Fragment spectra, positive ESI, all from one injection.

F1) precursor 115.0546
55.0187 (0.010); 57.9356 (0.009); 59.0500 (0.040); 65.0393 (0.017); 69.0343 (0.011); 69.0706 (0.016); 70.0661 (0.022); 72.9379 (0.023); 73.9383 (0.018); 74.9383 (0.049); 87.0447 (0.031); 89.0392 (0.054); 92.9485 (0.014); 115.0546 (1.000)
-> Small ions: 89.0392 C7H5+. No formula scored well. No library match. Energy setting: 27.5.

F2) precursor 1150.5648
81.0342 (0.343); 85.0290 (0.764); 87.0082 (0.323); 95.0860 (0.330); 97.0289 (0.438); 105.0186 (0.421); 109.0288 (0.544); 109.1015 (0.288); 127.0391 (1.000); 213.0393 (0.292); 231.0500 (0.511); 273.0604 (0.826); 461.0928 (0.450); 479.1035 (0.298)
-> Ion C54H88NO25+, likely [M+NH4]+ of C54H84O25; structure open. Energy setting: 27.5.
Peak formulas, by exact mass: 81.0342 C5H5O+; 85.0290 C4H5O2+; 87.0082 C3H3O3+; 95.0860 C7H11+; 97.0289 C5H5O2+; 105.0186 C3H5O4+; 109.0288 C6H5O2+; 109.1015 C8H13+; 127.0391 C6H7O3+; 213.0393 C9H9O6+; 231.0500 C9H11O7+; 273.0604 C11H13O8+; 461.0928 C18H21O14+; 479.1035 C18H23O15+

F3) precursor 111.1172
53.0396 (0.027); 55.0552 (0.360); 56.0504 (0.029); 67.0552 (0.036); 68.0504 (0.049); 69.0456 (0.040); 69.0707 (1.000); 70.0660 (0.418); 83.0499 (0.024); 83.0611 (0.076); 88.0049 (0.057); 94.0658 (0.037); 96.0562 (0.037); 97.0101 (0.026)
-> Losses from the precursor: C3H6 to 69.0707, C4H8 to 55.0552. No formula scored well. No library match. Energy setting: 27.5.

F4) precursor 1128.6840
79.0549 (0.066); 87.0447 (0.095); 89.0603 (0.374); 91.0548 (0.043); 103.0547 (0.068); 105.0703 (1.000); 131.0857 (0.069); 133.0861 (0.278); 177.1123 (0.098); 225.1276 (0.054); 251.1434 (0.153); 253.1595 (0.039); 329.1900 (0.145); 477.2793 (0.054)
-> Small ions: 133.0861 C6H13O3+, 131.0857 C10H11+, 105.0703 C8H9+, 103.0547 C8H7+, 89.0603 C4H9O2+, 87.0447 C4H7O2+. Often a marker: 133.0861 (polyethylene glycol unit), 89.0603 (polyethylene glycol unit); isomers are possible. No formula scored well. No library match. Energy setting: 27.5.

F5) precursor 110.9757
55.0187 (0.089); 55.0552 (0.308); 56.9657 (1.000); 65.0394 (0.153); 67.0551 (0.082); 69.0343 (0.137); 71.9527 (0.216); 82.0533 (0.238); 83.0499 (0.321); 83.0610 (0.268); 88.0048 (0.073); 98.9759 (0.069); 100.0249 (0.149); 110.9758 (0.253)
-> Probably not a sample metabolite as such: calcium adduct ion, CaC3H3O2+. Energy setting: 27.5.

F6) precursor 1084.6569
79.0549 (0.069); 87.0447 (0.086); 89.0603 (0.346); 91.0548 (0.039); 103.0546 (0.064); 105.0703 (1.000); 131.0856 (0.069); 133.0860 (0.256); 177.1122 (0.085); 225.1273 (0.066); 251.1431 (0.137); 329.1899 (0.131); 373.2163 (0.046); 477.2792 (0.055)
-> Small ions: 133.0860 C6H13O3+, 131.0856 C10H11+, 105.0703 C8H9+, 103.0546 C8H7+, 89.0603 C4H9O2+, 87.0447 C4H7O2+, 79.0549 C6H7+. Often a marker: 133.0860 (polyethylene glycol unit), 89.0603 (polyethylene glycol unit); isomers are possible. No formula scored well. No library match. Energy setting: 27.5.

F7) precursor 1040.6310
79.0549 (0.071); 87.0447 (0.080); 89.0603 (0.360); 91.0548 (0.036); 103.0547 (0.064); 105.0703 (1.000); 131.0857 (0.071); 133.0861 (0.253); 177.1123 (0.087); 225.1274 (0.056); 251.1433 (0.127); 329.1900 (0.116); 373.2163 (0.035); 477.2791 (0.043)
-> Small ions: 133.0861 C6H13O3+, 131.0857 C10H11+, 105.0703 C8H9+, 103.0547 C8H7+, 89.0603 C4H9O2+, 87.0447 C4H7O2+, 79.0549 C6H7+. Often a marker: 133.0861 (polyethylene glycol unit), 89.0603 (polyethylene glycol unit); isomers are possible. No formula scored well. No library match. Energy setting: 27.5.

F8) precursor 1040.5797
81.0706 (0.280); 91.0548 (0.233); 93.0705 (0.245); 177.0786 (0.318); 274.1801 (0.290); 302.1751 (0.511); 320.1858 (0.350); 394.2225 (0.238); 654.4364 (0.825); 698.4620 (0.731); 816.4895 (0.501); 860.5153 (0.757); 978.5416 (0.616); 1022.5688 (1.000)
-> Small ions: 93.0705 C7H9+, 91.0548 C7H7+. Often a marker: 91.0548 (benzyl or tropylium); isomers are possible. No formula scored well. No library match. Energy setting: 27.5.

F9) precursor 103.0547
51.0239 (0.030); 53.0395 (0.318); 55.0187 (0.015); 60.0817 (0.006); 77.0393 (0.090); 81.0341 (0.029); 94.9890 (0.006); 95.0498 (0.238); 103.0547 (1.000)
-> No formula scored well. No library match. Energy setting: 27.5.

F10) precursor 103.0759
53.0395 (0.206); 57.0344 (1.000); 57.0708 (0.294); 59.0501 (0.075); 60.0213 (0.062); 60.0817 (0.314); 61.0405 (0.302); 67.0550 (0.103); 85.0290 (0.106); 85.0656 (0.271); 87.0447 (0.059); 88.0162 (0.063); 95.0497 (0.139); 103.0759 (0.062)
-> Ion C5H11O2+, likely [M+H]+ of C5H10O2; structure open. Energy setting: 27.5.
Peak formulas, by exact mass: 53.0395 C4H5+ (loss of CH6O2); 57.0344 C3H5O+ (loss of C2H6O); 57.0708 C4H9+ (loss of CH2O2); 59.0501 C3H7O+ (loss of C2H4O); 67.0550 C5H7+ (loss of 2 H2O); 85.0656 C5H9O+ (loss of H2O); 87.0447 C4H7O2+ (loss of CH4); 103.0759 C5H11O2+ (precursor)

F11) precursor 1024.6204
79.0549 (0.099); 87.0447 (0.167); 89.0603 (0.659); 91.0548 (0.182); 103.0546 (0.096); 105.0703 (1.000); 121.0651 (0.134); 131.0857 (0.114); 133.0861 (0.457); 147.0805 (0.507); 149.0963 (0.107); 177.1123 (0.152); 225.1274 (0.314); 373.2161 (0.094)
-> Small ions: 149.0963 C10H13O+, 147.0805 C10H11O+, 133.0861 C6H13O3+, 131.0857 C10H11+, 121.0651 C8H9O+, 105.0703 C8H9+, 103.0546 C8H7+, 91.0548 C7H7+, 89.0603 C4H9O2+, 87.0447 C4H7O2+, 79.0549 C6H7+. Often a marker: 133.0861 (polyethylene glycol unit), 91.0548 (benzyl or tropylium), 89.0603 (polyethylene glycol unit); isomers are possible. No formula scored well. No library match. Energy setting: 27.5.

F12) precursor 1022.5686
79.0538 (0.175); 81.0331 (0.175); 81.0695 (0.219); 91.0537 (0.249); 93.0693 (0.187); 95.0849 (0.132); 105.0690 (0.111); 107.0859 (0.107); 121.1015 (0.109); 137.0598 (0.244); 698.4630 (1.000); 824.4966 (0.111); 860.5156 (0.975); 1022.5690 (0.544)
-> Losses from the precursor: C6H10O5 to 860.5156, C12H20O10 to 698.4630. Small ions: 121.1015 C9H13+, 107.0859 C8H11+. No formula scored well. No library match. Energy setting: 27.5.

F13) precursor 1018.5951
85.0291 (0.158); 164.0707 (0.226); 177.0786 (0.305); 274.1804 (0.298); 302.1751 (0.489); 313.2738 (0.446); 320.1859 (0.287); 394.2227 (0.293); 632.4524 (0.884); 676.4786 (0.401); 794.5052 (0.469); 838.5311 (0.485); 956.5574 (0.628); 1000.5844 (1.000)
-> No formula scored well. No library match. Energy setting: 27.5.

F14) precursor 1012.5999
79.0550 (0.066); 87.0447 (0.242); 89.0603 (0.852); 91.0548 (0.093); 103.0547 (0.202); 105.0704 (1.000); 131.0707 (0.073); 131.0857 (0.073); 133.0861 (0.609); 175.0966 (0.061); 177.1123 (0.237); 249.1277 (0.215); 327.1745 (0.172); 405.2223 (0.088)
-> Small ions: 133.0861 C6H13O3+, 131.0857 C10H11+, 131.0707 C6H11O3+, 105.0704 C8H9+, 103.0547 C8H7+, 91.0548 C7H7+, 89.0603 C4H9O2+, 87.0447 C4H7O2+. Often a marker: 133.0861 (polyethylene glycol unit), 89.0603 (polyethylene glycol unit); isomers are possible. No formula scored well. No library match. Energy setting: 27.5.

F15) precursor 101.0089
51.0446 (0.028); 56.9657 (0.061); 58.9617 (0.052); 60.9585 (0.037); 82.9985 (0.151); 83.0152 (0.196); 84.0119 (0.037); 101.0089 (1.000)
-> Losses from the precursor: H2O to 82.9985, C3H6 to 58.9617. No formula scored well. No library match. Energy setting: 27.5.

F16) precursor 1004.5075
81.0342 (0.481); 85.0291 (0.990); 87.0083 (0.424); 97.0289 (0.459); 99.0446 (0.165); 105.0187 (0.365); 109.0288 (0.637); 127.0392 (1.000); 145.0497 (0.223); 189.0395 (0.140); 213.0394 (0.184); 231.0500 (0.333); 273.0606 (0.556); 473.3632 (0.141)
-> Tentative composition C48H78NO21+. Energy setting: 27.5.
Peak formulas, by exact mass: 81.0342 C5H5O+; 85.0291 C4H5O2+; 87.0083 C3H3O3+; 97.0289 C5H5O2+; 99.0446 C5H7O2+; 105.0187 C3H5O4+; 109.0288 C6H5O2+; 127.0392 C6H7O3+; 145.0497 C6H9O4+; 189.0395 C7H9O6+; 213.0394 C9H9O6+; 231.0500 C9H11O7+; 273.0606 C11H13O8+; 473.3632 C30H49O4+

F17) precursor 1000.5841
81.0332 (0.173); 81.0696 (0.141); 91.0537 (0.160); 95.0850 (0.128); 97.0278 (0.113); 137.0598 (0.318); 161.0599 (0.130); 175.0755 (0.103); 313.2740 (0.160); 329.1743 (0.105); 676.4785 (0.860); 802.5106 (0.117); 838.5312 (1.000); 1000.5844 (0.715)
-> Tentative composition C51H86NO18+. Energy setting: 27.5.
Peak formulas, by exact mass: 81.0332 C5H5O+; 81.0696 C6H9+; 91.0537 C7H7+; 95.0850 C7H11+; 97.0278 C5H5O2+; 137.0598 C8H9O2+; 161.0599 C10H9O2+; 175.0755 C11H11O2+; 313.2740 C19H37O3+; 676.4785 C39H66NO8+; 802.5106 C45H72NO11+; 838.5312 C45H76NO13+; 1000.5844 C51H86NO18+ (precursor)

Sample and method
Species named by the depositors: Adiantum capillus-veneris
Mass spectrometer: Q Exactive
Data set: Reference metabolome of Adiantum capillus-veneris, several tissues, redundant spectra removed
